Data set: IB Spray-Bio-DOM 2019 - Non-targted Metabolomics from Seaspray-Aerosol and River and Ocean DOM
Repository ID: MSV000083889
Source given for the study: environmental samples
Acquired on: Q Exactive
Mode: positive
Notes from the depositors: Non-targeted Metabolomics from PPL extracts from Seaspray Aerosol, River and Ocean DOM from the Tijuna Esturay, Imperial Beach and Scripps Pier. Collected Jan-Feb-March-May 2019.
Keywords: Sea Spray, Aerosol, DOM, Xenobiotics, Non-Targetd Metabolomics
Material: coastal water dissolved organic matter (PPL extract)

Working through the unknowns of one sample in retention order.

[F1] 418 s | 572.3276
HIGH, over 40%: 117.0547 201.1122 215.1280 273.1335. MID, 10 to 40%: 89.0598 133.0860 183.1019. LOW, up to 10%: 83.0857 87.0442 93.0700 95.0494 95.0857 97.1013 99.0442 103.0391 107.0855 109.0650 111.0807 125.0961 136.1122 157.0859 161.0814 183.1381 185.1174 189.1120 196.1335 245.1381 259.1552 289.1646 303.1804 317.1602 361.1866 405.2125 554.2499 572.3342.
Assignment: Ion C25H50NO13+, likely [M+NH4]+ of C25H46O13; structure open. Class: Carboxylic acids and derivatives. This scan alone may not settle the call.
Assigned peaks: 83.0857: C6H11+ | 87.0442: C4H7O2+ | 89.0598: C4H9O2+ | 93.0700: C7H9+ | 95.0494: C6H7O+ | 95.0857: C7H11+ | 99.0442: C5H7O2+ | 111.0807: C7H11O+ | 117.0547: C5H9O3+ | 125.0961: C8H13O+ | 161.0814: C7H13O4+ | 183.1019: C10H15O3+ | 185.1174: C10H17O3+ | 189.1120: C9H17O4+ | 201.1122: C10H17O4+ | 215.1280: C11H19O4+ | 245.1381: C12H21O5+ | 259.1552: C13H23O5+ | 273.1335: C13H21O6+ | 303.1804: C15H27O6+ | 572.3342: C25H50NO13+ precursor

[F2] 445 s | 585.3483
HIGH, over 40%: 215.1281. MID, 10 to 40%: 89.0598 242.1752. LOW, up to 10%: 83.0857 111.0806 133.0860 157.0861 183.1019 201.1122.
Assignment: Likely C#CCOCCOCCOCCOCCOCCOCCOCCOCCOCCOCCOCCOCCO (C27H52O13, [M+H]+).
Structure candidates for C27H52O13 [M+H]+, most likely first: C#CCOCCOCCOCCOCCOCCOCCOCCOCCOCCOCCOCCOCCO (72%) | not listed (28%)
Assigned peaks: 83.0857: C6H11+ | 89.0598: C4H9O2+ | 111.0806: C7H11O+ | 183.1019: C10H15O3+ | 201.1122: C10H17O4+ | 215.1281: C11H19O4+

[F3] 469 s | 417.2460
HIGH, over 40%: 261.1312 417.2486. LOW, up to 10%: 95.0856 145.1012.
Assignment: Ion C19H38NaO8+, likely [M+Na]+ of C19H38O8; structure open. Another ion of the same compound would help confirm this.
Assigned peaks: 261.1312: C10H22NaO6+ | 417.2486: C19H38NaO8+ precursor

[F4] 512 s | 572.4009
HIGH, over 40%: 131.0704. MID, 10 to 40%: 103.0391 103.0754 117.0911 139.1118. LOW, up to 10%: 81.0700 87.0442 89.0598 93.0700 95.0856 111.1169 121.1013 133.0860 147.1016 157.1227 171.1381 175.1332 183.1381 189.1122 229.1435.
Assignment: Ion C27H58NO11+, likely [M+NH4]+ of C27H54O11; structure open. Class: Organooxygen compounds.
Structure candidates for C27H54O11 [M+NH4]+, most likely first: CC(O)COC(C)COC(C)COC(C)COC(C)COC(C)COC(C)COC(C)COC(C)C(=O)O (in silico) (21%) | CC(O)COC(C)COC(C)COC(C)C(=O)OC(C)COC(C)COC(C)COC(C)COC(C)CO (6%) | CC(O)COC(C)COC(C)COC(C)COC(C)COC(C)COC(C)COC(C)COCCC(=O)O (4%) | not listed (69%)
Assigned peaks: 81.0700: C6H9+ | 87.0442: C4H7O2+ | 89.0598: C4H9O2+ | 103.0391: C4H7O3+ | 103.0754: C5H11O2+ | 117.0911: C6H13O2+ | 121.1013: C9H13+ | 131.0704: C6H11O3+ | 139.1118: C9H15O+ | 157.1227: C9H17O2+ | 171.1381: C10H19O2+ | 183.1381: C11H19O2+ | 189.1122: C9H17O4+ | 229.1435: C12H21O4+

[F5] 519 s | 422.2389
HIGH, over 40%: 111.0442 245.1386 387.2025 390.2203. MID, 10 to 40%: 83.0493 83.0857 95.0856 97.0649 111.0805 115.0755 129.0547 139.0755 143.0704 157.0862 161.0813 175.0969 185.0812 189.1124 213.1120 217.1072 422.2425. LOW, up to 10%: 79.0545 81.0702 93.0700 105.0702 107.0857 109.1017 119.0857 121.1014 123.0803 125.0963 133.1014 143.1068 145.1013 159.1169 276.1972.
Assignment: Losses from the precursor: H2O + NH3 to 387.2025. Low-mass fragments fit 161.0813 C7H13O4+, 159.1169 C12H15+, 157.0862 C8H13O3+, 145.1013 C11H13+, 143.1068 C8H15O2+, 143.0704 C7H11O3+, 139.0755 C8H11O2+, 129.0547 C6H9O3+, 125.0963 C8H13O+, 123.0803 C8H11O+, 121.1014 C9H13+, 119.0857 C9H11+, 115.0755 C6H11O2+, 111.0805 C7H11O+, 111.0442 C6H7O2+, 109.1017 C8H13+, 107.0857 C8H11+, 105.0702 C8H9+, 97.0649 C6H9O+, 95.0856 C7H11+, 93.0700 C7H9+, 83.0857 C6H11+, 83.0493 C5H7O+, 81.0702 C6H9+, 79.0545 C6H7+.

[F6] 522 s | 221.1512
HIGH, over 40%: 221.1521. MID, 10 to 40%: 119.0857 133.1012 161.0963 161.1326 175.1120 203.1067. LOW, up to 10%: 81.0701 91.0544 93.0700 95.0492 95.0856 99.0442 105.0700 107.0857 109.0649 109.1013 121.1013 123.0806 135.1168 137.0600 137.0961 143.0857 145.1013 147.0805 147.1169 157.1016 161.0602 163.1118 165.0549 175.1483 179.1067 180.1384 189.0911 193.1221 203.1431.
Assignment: Ion C12H22NaO2+, likely [M+Na]+ of C12H22O2; structure open.

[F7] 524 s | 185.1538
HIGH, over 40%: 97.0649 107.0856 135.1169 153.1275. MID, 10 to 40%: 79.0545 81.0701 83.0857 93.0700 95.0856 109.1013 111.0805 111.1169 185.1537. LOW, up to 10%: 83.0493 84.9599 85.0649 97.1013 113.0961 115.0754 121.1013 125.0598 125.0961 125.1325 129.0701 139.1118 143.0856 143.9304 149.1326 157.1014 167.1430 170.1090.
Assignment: Ion C11H21O2+, likely [M+H]+ of C11H20O2; structure open.
Assigned peaks: 79.0545: C6H7+ | 81.0701: C6H9+ | 83.0493: C5H7O+ | 83.0857: C6H11+ | 85.0649: C5H9O+ | 93.0700: C7H9+ (loss of C4H12O2) | 95.0856: C7H11+ (loss of C4H10O2) | 97.0649: C6H9O+ (loss of C5H12O) | 97.1013: C7H13+ (loss of C4H8O2) | 107.0856: C8H11+ (loss of C3H10O2) | 109.1013: C8H13+ (loss of C3H8O2) | 111.0805: C7H11O+ (loss of C4H10O) | 111.1169: C8H15+ (loss of C3H6O2) | 113.0961: C7H13O+ (loss of C4H8O) | 121.1013: C9H13+ (loss of C2H8O2) | 125.0961: C8H13O+ (loss of C3H8O) | 125.1325: C9H17+ (loss of C2H4O2) | 135.1169: C10H15+ (loss of CH6O2) | 139.1118: C9H15O+ (loss of C2H6O) | 149.1326: C11H17+ (loss of 2 H2O) | 153.1275: C10H17O+ (loss of CH4O) | 167.1430: C11H19O+ (loss of H2O) | 185.1537: C11H21O2+ precursor

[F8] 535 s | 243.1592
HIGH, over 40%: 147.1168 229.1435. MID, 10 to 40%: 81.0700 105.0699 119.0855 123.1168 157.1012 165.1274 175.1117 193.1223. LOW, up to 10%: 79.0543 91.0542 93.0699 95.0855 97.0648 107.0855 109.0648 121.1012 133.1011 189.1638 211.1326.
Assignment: A weak lead: FA 12:2;O2 methyl ester, C13H22O4, [M+H]+.
Assigned peaks: 81.0700: C6H9+ | 91.0542: C7H7+ | 95.0855: C7H11+ | 97.0648: C6H9O+ | 105.0699: C8H9+ | 107.0855: C8H11+ | 119.0855: C9H11+ | 121.1012: C9H13+ | 123.1168: C9H15+ | 147.1168: C11H15+ (loss of C2H8O4) | 157.1012: C12H13+ (loss of CH10O4) | 165.1274: C11H17O+ (loss of C2H6O3) | 175.1117: C12H15O+ (loss of CH8O3) | 193.1223: C12H17O2+ (loss of CH6O2) | 211.1326: C12H19O3+ (loss of CH4O) | 229.1435: C12H21O4+ (loss of CH2)

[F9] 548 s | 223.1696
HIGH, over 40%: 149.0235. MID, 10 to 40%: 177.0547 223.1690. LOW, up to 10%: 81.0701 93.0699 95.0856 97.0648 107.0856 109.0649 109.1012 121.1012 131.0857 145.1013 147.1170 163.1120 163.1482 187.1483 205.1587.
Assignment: Ion formula C14H23O2+; adduct and structure open. Much of the strong signal is not assigned to this ion.

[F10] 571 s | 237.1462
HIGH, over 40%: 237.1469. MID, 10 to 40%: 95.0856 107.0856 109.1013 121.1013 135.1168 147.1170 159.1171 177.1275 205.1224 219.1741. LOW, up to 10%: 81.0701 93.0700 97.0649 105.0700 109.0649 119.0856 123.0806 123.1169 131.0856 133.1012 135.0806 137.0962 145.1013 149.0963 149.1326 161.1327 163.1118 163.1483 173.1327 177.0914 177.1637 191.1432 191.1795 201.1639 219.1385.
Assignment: Tentative composition C12H22NaO3+.
Assigned peaks: 81.0701: C6H9+ | 93.0700: C7H9+ | 95.0856: C7H11+ | 97.0649: C6H9O+ | 105.0700: C8H9+ | 107.0856: C8H11+ | 109.0649: C7H9O+ | 109.1013: C8H13+ | 119.0856: C9H11+ | 121.1013: C9H13+ | 123.0806: C8H11O+ | 123.1169: C9H15+ | 131.0856: C10H11+ | 135.0806: C9H11O+ | 135.1168: C10H15+ | 137.0962: C9H13O+ | 145.1013: C11H13+ (loss of CH9NaO3) | 147.1170: C11H15+ (loss of CH7NaO3) | 149.0963: C10H13O+ (loss of C2H9NaO2) | 149.1326: C11H17+ (loss of CH5NaO3) | 159.1171: C12H15+ (loss of H7NaO3) | 161.1327: C12H17+ (loss of H5NaO3) | 163.1118: C11H15O+ (loss of CH7NaO2) | 163.1483: C12H19+ (loss of H3NaO3) | 177.1275: C12H17O+ (loss of H5NaO2) | 237.1469: C12H22NaO3+ precursor

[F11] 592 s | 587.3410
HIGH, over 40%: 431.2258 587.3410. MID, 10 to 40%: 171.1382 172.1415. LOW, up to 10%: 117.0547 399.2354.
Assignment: Ion C28H52NaO11+, likely [M+Na]+ of C28H52O11; structure open. Another ion of the same compound would help confirm this.
Assigned peaks: 117.0547: C5H9O3+ | 171.1382: C10H19O2+ | 399.2354: C19H36NaO7+ | 431.2258: C19H36NaO9+ | 587.3410: C28H52NaO11+ precursor

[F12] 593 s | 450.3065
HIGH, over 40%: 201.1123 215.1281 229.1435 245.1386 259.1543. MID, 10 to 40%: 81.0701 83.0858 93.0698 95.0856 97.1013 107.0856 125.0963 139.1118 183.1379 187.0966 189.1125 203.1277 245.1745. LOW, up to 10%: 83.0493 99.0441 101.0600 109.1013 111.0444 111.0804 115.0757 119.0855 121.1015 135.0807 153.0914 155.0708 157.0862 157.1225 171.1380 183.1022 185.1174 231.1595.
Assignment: Tentative composition C22H44NO8+.
Assigned peaks: 81.0701: C6H9+ | 83.0493: C5H7O+ | 83.0858: C6H11+ | 93.0698: C7H9+ | 95.0856: C7H11+ | 97.1013: C7H13+ | 99.0441: C5H7O2+ | 101.0600: C5H9O2+ | 107.0856: C8H11+ | 109.1013: C8H13+ | 111.0444: C6H7O2+ | 111.0804: C7H11O+ | 115.0757: C6H11O2+ | 119.0855: C9H11+ | 121.1015: C9H13+ | 125.0963: C8H13O+ | 135.0807: C9H11O+ | 139.1118: C9H15O+ | 153.0914: C9H13O2+ | 155.0708: C8H11O3+ | 157.0862: C8H13O3+ | 157.1225: C9H17O2+ | 171.1380: C10H19O2+ | 183.1022: C10H15O3+ | 183.1379: C11H19O2+ | 185.1174: C10H17O3+ | 187.0966: C9H15O4+ | 189.1125: C9H17O4+ | 201.1123: C10H17O4+ | 203.1277: C10H19O4+ | 215.1281: C11H19O4+ | 229.1435: C12H21O4+ | 231.1595: C12H23O4+ | 245.1386: C12H21O5+ | 245.1745: C13H25O4+ | 259.1543: C13H23O5+

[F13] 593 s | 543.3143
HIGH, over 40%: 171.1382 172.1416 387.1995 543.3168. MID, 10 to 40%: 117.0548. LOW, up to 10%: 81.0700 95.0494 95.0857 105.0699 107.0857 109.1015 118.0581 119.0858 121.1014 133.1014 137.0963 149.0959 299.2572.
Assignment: Low-mass fragments fit 171.1382 C10H19O2+, 117.0548 C5H9O3+, 109.1015 C8H13+, 95.0857 C7H11+.

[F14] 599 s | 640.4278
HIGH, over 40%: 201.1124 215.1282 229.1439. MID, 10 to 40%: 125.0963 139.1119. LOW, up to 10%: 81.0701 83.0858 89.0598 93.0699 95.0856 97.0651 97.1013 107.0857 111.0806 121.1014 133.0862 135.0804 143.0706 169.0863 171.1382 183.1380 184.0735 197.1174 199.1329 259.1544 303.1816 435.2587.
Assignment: Tentative composition C31H62NO12+. Another ion of the same compound would help confirm this.
Assigned peaks: 81.0701: C6H9+ | 83.0858: C6H11+ | 97.1013: C7H13+ | 107.0857: C8H11+ | 111.0806: C7H11O+ | 121.1014: C9H13+ | 125.0963: C8H13O+ | 139.1119: C9H15O+ | 169.0863: C9H13O3+ | 183.1380: C11H19O2+ | 197.1174: C11H17O3+ | 201.1124: C10H17O4+ | 215.1282: C11H19O4+ | 229.1439: C12H21O4+ | 259.1544: C13H23O5+ | 435.2587: C21H39O9+

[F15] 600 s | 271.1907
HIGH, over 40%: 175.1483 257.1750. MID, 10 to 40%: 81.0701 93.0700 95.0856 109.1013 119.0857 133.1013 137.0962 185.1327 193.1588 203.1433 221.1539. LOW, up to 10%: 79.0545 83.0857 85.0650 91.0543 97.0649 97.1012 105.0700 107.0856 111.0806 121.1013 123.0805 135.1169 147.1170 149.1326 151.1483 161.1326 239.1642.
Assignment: A weak lead: FA 14:2;O2 methyl ester, C15H26O4, [M+H]+.
Assigned peaks: 81.0701: C6H9+ | 83.0857: C6H11+ | 91.0543: C7H7+ | 93.0700: C7H9+ | 95.0856: C7H11+ | 97.0649: C6H9O+ | 97.1012: C7H13+ | 105.0700: C8H9+ | 107.0856: C8H11+ | 109.1013: C8H13+ | 111.0806: C7H11O+ | 119.0857: C9H11+ | 121.1013: C9H13+ | 123.0805: C8H11O+ | 135.1169: C10H15+ | 137.0962: C9H13O+ | 147.1170: C11H15+ | 149.1326: C11H17+ | 151.1483: C11H19+ | 161.1326: C12H17+ | 175.1483: C13H19+ (loss of C2H8O4) | 185.1327: C14H17+ (loss of CH10O4) | 193.1588: C13H21O+ (loss of C2H6O3) | 203.1433: C14H19O+ (loss of CH8O3) | 221.1539: C14H21O2+ (loss of CH6O2) | 239.1642: C14H23O3+ (loss of CH4O) | 257.1750: C14H25O4+ (loss of CH2)

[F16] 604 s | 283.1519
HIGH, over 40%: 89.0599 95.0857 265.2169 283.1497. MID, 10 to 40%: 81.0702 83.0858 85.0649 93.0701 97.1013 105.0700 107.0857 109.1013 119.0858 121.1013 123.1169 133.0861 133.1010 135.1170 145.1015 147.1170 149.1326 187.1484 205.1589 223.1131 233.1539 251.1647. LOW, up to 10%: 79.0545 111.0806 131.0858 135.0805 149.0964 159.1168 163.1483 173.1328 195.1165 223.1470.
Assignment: Low-mass fragments fit 173.1328 C13H17+, 159.1168 C12H15+, 147.1170 C11H15+, 145.1015 C11H13+, 131.0858 C10H11+, 123.1169 C9H15+, 121.1013 C9H13+, 119.0858 C9H11+, 111.0806 C7H11O+, 109.1013 C8H13+, 107.0857 C8H11+, 105.0700 C8H9+, 97.1013 C7H13+, 95.0857 C7H11+, 93.0701 C7H9+, 89.0599 C4H9O2+, 85.0649 C5H9O+, 83.0858 C6H11+, 81.0702 C6H9+, 79.0545 C6H7+. Commonly read as 89.0599 (polyethylene glycol unit), though other structures fit.
